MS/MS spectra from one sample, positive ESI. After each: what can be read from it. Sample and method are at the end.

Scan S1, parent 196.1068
179.081 (53, C9H11N2O2+), 154.074 (22), 151.085 (46, C8H11N2O+), 137.069 (100, C7H9N2O+), 135.044 (40, C8H7O2+), 133.976 (18), 128.059 (17), 127.124 (18), 123.091 (54, C7H11N2+), 113.938 (19), 109.073 (50, C6H9N2+), 107.048 (32, C7H7O+), 106.063 (34, C7H8N+), 98.059 (27, C5H8NO+)
ID: Tentative composition C9H14N3O2+. Confidence 0.56. Observed at 10.2 min.

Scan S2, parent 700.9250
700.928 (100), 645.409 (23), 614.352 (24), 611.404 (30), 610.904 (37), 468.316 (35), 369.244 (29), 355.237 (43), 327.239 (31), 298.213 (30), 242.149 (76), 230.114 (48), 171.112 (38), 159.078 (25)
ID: Not annotated. Observed at 7.8 min.

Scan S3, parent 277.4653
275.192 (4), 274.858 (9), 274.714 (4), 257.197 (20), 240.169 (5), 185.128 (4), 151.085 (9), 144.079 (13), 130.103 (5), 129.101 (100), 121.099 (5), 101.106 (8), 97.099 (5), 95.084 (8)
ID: Unknown. Observed at 6.5 min.

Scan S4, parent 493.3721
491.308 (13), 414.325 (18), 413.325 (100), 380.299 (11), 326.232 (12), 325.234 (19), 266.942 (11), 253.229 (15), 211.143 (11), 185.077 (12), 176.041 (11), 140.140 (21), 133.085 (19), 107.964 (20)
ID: Not annotated. Observed at 11.4 min.

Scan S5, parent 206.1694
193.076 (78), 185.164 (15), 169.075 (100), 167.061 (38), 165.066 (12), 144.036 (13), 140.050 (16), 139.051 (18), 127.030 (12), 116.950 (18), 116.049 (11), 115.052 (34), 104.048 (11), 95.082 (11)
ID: Unknown. Observed at 7.1 min.

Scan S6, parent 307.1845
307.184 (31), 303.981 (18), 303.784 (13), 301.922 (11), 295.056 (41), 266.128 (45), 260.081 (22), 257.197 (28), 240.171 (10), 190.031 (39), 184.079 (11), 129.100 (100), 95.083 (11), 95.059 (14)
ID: No confident match or formula. Observed at 8.3 min.

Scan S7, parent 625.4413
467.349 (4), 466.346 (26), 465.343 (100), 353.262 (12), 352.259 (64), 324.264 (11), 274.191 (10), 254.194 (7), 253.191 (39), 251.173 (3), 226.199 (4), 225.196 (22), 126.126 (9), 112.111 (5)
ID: Small ions: 126.126 C8H16N+, 112.111 C7H14N+. Observed at 10.4 min.

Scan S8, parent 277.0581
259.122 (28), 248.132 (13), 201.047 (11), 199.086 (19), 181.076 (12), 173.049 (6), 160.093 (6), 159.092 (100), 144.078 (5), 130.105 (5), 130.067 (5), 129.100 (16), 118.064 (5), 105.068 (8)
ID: Composition C14H10N2NaO3+; not identified further. This ion alone may not settle the call. Some main peaks are unassigned, so the spectrum may be mixed. Observed at 8.0 min.

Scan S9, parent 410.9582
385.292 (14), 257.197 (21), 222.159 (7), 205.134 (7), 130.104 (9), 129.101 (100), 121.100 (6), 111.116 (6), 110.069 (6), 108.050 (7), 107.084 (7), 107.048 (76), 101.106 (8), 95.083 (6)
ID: Small ions: 111.116 C8H15+, 101.106 C5H13N2+. Observed at 7.0 min.

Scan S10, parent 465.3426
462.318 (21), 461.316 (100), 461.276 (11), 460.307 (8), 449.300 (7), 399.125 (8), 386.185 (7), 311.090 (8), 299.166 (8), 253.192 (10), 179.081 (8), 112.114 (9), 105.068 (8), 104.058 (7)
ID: No confident match or formula. Observed at 10.4 min.

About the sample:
Sample origin: Xenorhabdus
Instrument: impact
Preparation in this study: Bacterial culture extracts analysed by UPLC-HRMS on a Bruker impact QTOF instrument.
Project: Xenorhabdus Photorhabdus GoetheUni
